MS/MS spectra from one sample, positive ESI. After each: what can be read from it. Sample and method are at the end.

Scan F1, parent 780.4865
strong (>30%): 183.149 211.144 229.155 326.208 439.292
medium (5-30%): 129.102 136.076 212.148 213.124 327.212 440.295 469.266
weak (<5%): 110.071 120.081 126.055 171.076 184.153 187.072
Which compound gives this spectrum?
Fragments with one fitting formula: 136.076 C8H10NO+. tR 170 s.

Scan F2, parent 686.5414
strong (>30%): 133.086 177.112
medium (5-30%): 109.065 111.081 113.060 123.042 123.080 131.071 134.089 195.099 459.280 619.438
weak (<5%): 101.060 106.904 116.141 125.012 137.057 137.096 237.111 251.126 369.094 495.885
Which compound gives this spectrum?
C35H76NO11+; most likely C35H72O11 as [M+NH4]+. No structure assigned. tR 480 s.
Peaks:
- 459.280 C20H43O11+
- 177.112 C8H17O4+
- 137.096 C9H13O+
- 133.086 C6H13O3+
- 131.071 C6H11O3+
- 123.080 C8H11O+
- 113.060 C6H9O2+
- 111.081 C7H11O+
- 109.065 C7H9O+
- 101.060 C5H9O2+
Structure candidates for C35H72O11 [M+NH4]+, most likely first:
- CCCCCCCCCCCCCCCOCCOCCOCCOCCOCCOCCOCCOCCOCCOCCO: 17%
- not listed: 83%

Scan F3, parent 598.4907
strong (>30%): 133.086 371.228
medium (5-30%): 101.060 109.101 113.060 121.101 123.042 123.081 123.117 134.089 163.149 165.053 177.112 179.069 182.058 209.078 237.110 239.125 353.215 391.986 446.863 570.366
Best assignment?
Best ion formula, uncertain: C31H68NO9+. tR 482 s.
Peaks:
- 371.228 C16H35O9+
- 163.149 C12H19+
- 123.117 C9H15+
- 123.081 C8H11O+
- 121.101 C9H13+
- 113.060 C6H9O2+
- 109.101 C8H13+
- 101.060 C5H9O2+
Structure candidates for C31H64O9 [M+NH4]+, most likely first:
- CCCCCCCCCCCCCCCOCCOCCOCCOCCOCCOCCOCCOCCO: 35%
- not listed: 65%

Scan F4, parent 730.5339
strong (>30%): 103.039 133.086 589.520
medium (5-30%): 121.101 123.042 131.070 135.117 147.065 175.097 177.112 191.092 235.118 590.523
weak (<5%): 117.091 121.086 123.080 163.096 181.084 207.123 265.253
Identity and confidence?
C36H76NO13+; most likely C36H72O13 as [M+NH4]+. No structure assigned. This scan alone may not settle the call. tR 490 s.
Peaks:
- 235.118 C10H19O6+
- 207.123 C9H19O5+
- 191.092 C8H15O5+
- 177.112 C8H17O4+
- 175.097 C8H15O4+
- 147.065 C6H11O4+
- 135.117 C10H15+
- 133.086 C6H13O3+
- 131.070 C6H11O3+
- 123.080 C8H11O+
- 121.101 C9H13+
- 121.086 C5H13O3+
- 117.091 C6H13O2+
- 103.039 C4H7O3+
Structure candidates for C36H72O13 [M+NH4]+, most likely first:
- CCCCCCCCCCCCCCOCCOCCOCCOCCOCCOCCOCCOCCOCCOCCOCC(=O)O: 28%
- CCCCCCCCCCOCCOCCOCCOCCOCCOCCOCCOCCOCCOCCOCC(=O)OC(C)(C)C: 13%
- not listed: 59%

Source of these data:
Sample origin: Pseudomonas sp. GV071
MS platform: Q Exactive
Study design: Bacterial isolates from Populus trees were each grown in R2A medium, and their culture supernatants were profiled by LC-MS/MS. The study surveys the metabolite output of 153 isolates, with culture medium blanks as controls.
This injection: strain: Pseudomonas sp. GV071; method: C18 reverse phase, positive mode, Q Exactive; medium: R2A; extract: methanol-water (1:1); material: culture supernatant
Title: Populus trees 153 microbial isolates
MassIVE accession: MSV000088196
